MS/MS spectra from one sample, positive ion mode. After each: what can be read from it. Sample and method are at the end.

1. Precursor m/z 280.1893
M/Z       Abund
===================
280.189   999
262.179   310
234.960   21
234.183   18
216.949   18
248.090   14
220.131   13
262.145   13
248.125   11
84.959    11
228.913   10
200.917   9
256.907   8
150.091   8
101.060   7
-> Ion C16H26NO3+, likely [M+H]+ of C16H25NO3; structure open. (p = 0.85). RT 296 s.
Annotated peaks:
220.131 = C13H18NO2+ (loss of C3H8O)
234.183 = C15H24NO+ (loss of CH2O2)
262.179 = C16H24NO2+ (loss of H2O)
280.189 = precursor

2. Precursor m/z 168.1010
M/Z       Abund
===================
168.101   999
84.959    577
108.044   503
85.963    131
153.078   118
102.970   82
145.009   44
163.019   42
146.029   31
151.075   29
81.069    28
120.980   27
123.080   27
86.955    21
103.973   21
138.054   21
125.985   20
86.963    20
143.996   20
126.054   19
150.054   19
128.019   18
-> Ion C9H14NO2+, likely [M+H]+ of C9H13NO2; structure open. RT 298 s.

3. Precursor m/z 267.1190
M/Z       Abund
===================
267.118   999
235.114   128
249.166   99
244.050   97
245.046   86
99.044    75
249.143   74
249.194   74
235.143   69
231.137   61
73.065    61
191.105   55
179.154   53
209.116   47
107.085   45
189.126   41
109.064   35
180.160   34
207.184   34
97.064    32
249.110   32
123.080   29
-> Best ion formula, uncertain: C12H20NaO5+. This ion alone may not settle the call. RT 306 s.

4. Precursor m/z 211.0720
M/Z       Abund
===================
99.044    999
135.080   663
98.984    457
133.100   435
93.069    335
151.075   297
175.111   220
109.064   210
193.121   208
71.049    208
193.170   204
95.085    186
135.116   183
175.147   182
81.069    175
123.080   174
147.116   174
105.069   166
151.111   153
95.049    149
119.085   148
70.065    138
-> By mass alone: 135.080 C9H11O+, 123.080 C8H11O+, 119.085 C9H11+, 109.064 C7H9O+, 105.069 C8H9+, 99.044 C5H7O2+, 95.049 C6H7O+, 93.069 C7H9+, 81.069 C6H9+, 71.049 C4H7O+, 70.065 C4H8N+. No formula scored well. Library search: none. RT 306 s.

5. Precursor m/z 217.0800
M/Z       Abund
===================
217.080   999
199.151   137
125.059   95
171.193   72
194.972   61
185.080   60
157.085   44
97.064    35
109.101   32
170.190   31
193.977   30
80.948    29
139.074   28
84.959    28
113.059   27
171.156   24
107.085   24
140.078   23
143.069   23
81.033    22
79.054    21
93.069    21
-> By mass alone: 143.069 C7H11O3+, 113.059 C6H9O2+, 81.033 C5H5O+, 79.054 C6H7+. No formula scored well. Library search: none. RT 307 s.

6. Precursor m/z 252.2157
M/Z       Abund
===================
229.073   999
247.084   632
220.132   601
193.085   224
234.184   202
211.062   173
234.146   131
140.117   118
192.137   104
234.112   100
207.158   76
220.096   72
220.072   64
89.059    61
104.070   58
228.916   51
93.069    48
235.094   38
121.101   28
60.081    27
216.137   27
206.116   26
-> Best ion formula, uncertain: C12H30NO4+. The call may need more than this one scan. RT 308 s.

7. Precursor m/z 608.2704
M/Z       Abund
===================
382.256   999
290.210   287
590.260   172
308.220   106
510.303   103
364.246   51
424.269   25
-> Mass differences fit H2O to 590.260. Ranked ion formulas (unconfirmed): C27H46NO12S+, score 0.20. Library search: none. RT 317 s.

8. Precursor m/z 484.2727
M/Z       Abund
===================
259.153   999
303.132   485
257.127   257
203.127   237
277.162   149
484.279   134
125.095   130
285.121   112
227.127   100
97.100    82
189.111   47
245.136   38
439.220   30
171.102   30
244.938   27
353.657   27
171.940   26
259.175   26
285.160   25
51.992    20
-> By mass alone: 125.095 C8H13O+, 97.100 C7H13+. No formula scored well. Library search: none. RT 318 s.

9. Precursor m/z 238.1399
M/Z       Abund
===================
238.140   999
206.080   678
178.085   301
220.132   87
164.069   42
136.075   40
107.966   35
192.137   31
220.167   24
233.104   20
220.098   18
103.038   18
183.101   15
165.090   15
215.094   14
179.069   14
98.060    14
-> Best ion formula, uncertain: C11H21NNaO3+. This ion alone may not settle the call. RT 325 s.

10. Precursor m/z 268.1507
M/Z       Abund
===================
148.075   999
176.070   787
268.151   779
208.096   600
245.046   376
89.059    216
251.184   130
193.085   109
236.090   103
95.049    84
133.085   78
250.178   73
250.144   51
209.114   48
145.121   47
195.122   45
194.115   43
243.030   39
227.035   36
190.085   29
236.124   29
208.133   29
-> Best ion formula, uncertain: C12H23NNaO4+. This ion alone may not settle the call. RT 327 s.

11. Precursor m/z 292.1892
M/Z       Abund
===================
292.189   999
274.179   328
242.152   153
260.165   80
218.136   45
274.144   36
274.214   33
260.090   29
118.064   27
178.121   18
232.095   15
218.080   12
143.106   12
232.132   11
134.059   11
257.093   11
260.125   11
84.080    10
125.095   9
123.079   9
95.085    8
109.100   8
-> Ion C17H26NO3+, likely [M+H]+ of C17H25NO3; structure open. (p = 0.86). RT 333 s.
Annotated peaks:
118.064 = C8H8N+
178.121 = C11H16NO+
242.152 = C16H20NO+ (loss of CH6O2)
274.179 = C17H24NO2+ (loss of H2O)
292.189 = precursor

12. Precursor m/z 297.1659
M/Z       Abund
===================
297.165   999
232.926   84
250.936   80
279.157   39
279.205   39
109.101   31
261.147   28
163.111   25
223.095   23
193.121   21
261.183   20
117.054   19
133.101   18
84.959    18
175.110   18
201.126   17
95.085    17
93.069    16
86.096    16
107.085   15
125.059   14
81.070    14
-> By mass alone: 133.101 C10H13+, 117.054 C5H9O3+, 109.101 C8H13+, 107.085 C8H11+, 95.085 C7H11+, 93.069 C7H9+, 86.096 C5H12N+, 81.070 C6H9+. Often a marker: 86.096 (leucine or isoleucine immonium); isomers are possible. No formula scored well. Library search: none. RT 341 s.

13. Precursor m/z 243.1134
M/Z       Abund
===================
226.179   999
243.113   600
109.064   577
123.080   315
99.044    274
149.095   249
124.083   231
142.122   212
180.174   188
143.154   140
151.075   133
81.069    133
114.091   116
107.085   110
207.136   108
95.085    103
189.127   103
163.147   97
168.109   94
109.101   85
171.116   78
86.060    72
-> Best ion formula, uncertain: C13H20ClO2+. The call may need more than this one scan. (p = 0.71). RT 348 s.
Annotated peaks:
81.069 = C6H9+
95.085 = C7H11+
99.044 = C5H7O2+
107.085 = C8H11+
109.064 = C7H9O+
109.101 = C8H13+
123.080 = C8H11O+
149.095 = C10H13O+ (loss of C3H7ClO)
151.075 = C9H11O2+ (loss of C4H9Cl)
163.147 = C12H19+ (loss of CHClO2)
171.116 = C13H15+ (loss of H5ClO2)
189.127 = C13H17O+ (loss of H3ClO)
207.136 = C13H19O2+ (loss of HCl)
243.113 = precursor

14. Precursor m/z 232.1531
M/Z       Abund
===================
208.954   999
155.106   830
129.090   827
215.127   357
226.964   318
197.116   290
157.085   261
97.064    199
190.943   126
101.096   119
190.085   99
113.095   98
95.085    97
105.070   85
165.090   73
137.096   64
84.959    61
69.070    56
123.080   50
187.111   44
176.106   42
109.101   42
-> Ion C11H22NO4+, likely [M+NH4]+ of C11H18O4; structure open. (p = 0.92). RT 349 s.
Annotated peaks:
69.070 = C5H9+
95.085 = C7H11+
97.064 = C6H9O+
101.096 = C6H13O+
105.070 = C8H9+
109.101 = C8H13+
113.095 = C7H13O+
123.080 = C8H11O+
129.090 = C7H13O2+
137.096 = C9H13O+ (loss of C2H9NO3)
155.106 = C9H15O2+ (loss of C2H7NO2)
157.085 = C8H13O3+ (loss of C3H9NO)
165.090 = C10H13O2+ (loss of CH9NO2)
197.116 = C11H17O3+ (loss of H2O + NH3)
215.127 = C11H19O4+ (loss of NH3)

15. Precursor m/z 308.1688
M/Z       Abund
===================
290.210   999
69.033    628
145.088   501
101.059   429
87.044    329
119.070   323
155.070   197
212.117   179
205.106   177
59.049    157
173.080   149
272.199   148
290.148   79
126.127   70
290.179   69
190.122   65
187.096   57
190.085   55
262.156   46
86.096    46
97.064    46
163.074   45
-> By mass alone: 173.080 C8H13O4+, 126.127 C8H16N+, 119.070 C5H11O3+, 101.059 C5H9O2+, 87.044 C4H7O2+, 69.033 C4H5O+, 59.049 C3H7O+. No formula scored well. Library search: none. RT 351 s.

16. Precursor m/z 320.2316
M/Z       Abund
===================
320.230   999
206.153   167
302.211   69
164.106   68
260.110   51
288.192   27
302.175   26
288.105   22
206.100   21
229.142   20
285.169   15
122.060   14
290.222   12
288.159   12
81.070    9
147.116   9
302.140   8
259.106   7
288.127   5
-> By mass alone: 164.106 C10H14NO+, 147.116 C11H15+, 122.060 C7H8NO+, 81.070 C6H9+. No formula scored well. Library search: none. RT 351 s.

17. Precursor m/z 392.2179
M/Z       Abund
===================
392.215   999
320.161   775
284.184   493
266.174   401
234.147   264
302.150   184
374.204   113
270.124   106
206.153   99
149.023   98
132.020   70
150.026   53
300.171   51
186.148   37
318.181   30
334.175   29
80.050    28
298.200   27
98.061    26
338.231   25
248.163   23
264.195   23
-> Ranked ion formulas (unconfirmed): C18H35NO6P+, score 0.77. If right, neutral C18H34NO6P, [M+H]+. If C18H35NO6P+: fragments: 320.161 C14H27NO5P+, 302.150 C14H25NO4P+, 300.171 C15H27NO3P+, 266.174 C15H24NO3+, 206.153 C13H20NO+, 186.148 C10H20NO2+, 149.023 C8H5O3+. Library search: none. RT 353 s.

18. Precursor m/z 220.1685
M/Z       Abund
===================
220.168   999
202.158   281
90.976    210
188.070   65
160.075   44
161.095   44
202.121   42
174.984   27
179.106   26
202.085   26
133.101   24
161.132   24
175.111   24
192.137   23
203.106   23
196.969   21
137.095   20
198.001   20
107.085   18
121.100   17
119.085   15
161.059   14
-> Ion C14H22NO+, likely [M+H]+ of C14H21NO; structure open. RT 355 s.

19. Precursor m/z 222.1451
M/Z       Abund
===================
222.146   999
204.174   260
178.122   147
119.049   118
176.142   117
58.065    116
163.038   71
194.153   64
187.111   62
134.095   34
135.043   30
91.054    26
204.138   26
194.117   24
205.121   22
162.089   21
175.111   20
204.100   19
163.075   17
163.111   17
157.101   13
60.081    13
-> Composition C11H21NNaO2+; not identified further. This ion alone may not settle the call. RT 360 s.

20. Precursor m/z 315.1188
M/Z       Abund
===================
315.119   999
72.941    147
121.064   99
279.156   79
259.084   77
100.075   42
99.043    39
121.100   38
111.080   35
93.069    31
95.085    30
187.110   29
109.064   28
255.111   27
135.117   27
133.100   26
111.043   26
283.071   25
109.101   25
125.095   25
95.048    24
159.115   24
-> Ion C13H24KO6+, likely [M+K]+ of C13H24O6; structure open. This ion alone may not settle the call. (p = 0.89). RT 361 s.
Annotated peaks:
93.069 = C7H9+
95.048 = C6H7O+
95.085 = C7H11+
99.043 = C5H7O2+
109.064 = C7H9O+
109.101 = C8H13+
111.043 = C6H7O2+
111.080 = C7H11O+
121.064 = C8H9O+
121.100 = C9H13+
125.095 = C8H13O+
133.100 = C10H13+
135.117 = C10H15+
159.115 = C12H15+
315.119 = precursor

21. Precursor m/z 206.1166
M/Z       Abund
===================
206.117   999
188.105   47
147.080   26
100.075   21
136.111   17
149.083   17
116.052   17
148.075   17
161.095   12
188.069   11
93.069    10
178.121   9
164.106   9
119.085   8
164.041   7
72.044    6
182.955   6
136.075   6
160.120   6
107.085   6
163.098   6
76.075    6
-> Best ion formula, uncertain: C12H16NO2+. (p = 0.79). RT 366 s.
Annotated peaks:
72.044 = C3H6NO+
76.075 = C3H10NO+
93.069 = C7H9+
100.075 = C5H10NO+
107.085 = C8H11+ (loss of C4H5NO2)
119.085 = C9H11+ (loss of C3H5NO2)
136.075 = C8H10NO+ (loss of C4H6O)
136.111 = C9H14N+ (loss of C3H2O2)
147.080 = C10H11O+ (loss of C2H5NO)
148.075 = C9H10NO+ (loss of C3H6O)
149.083 = C9H11NO+•
161.095 = C11H13O+ (loss of CH3NO)
163.098 = C10H13NO+•
164.106 = C10H14NO+ (loss of C2H2O)
206.117 = precursor

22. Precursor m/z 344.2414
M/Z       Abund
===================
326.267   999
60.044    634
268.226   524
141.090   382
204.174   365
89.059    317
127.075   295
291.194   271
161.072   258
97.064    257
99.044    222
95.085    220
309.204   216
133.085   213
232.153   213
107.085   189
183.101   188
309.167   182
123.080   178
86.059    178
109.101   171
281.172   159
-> Best ion formula, uncertain: C18H34NO5+. (p = 0.78). RT 366 s.
Annotated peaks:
95.085 = C7H11+
97.064 = C6H9O+
99.044 = C5H7O2+
107.085 = C8H11+
109.101 = C8H13+
123.080 = C8H11O+
127.075 = C7H11O2+
141.090 = C8H13O2+
183.101 = C10H15O3+
232.153 = C11H22NO4+
268.226 = C16H30NO2+ (loss of C2H4O3)
281.172 = C16H25O4+ (loss of C2H9NO)
291.194 = C18H27O3+ (loss of 2 H2O + NH3)
309.204 = C18H29O4+ (loss of H2O + NH3)

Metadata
Listed for the study as a whole: environmental samples, Synechococcus
Instrument: Q Exactive Plus
Preparation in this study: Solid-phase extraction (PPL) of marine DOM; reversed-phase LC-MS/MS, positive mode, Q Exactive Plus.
Sample: material: algal extract; method: positive mode MS2, Q Exactive Plus
Project: DOM Inter-Laboratory-LCMS-2021-Lab030
MassIVE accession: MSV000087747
